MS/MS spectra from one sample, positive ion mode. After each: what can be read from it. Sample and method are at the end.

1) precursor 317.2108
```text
55.0546 = 23 C4H7+
67.0525 = 23
69.0707 = 26 C5H9+
93.0688 = 10 C7H9+
114.0987 = 19
132.0871 = 12
135.0810 = 16 C9H11O+
135.1151 = 16
139.0773 = 10
160.0811 = 9
185.0966 = 17 C13H13O+
187.1110 = 23 C13H15O+
193.1234 = 11
203.1440 = 9 C14H19O+
204.8873 = 19
209.1129 = 13
215.1408 = 17
217.1591 = 27 C15H21O+
245.1570 = 10
253.1943 = 44 C19H25+ loss of CH2O2 + H2O
255.2117 = 12 C19H27+ loss of CH2O3
270.2415 = 13
271.2060 = 18 C19H27O+ loss of CH2O2
272.2092 = 18
273.2207 = 26 C19H29O+ loss of CO2
275.1662 = 13
284.2063 = 9
317.2110 = 100 precursor
```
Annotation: Ion C20H29O3+, likely [M+H]+ of C20H28O3; structure open. Likely class: Prenol lipids. Retention 196 s.
Possible structures for C20H28O3 [M+H]+ (probability): Petasin, C=C(C)C1CC2(C)C(=CC1=O)CCC(OC(=O)C(C)=CC)C2C: 46%; Momilactone C, C=CC1(C)CCC2C(=CC3OC(=O)C4(C)CC(O)CC2(C)C34)C1: 4%; C=CC1(C)C=C2C3OC(=O)C4(CCCC(C)(C)C4C3O)C2CC1: 3%; none of these: 47%

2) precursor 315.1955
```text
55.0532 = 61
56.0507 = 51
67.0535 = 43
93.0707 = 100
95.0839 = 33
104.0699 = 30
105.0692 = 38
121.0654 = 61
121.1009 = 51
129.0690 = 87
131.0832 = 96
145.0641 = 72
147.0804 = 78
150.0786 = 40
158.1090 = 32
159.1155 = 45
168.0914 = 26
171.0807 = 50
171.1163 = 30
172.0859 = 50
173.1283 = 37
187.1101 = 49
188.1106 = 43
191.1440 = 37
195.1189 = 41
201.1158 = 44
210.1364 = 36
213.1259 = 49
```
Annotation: Ion C20H27O3+, likely [M+H]+ of C20H26O3; structure open. Retention 196 s.

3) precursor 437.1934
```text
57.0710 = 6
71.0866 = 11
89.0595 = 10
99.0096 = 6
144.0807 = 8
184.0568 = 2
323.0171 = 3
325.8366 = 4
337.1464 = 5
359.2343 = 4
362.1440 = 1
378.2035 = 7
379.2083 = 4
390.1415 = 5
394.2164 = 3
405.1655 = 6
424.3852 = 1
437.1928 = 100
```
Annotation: Ion formula probably C24H30NaO6+. A better scan would help confirm this. Retention 197 s.

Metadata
Sample origin: Tunicata
Instrument: 6545 Q-TOF LC/MS
Preparation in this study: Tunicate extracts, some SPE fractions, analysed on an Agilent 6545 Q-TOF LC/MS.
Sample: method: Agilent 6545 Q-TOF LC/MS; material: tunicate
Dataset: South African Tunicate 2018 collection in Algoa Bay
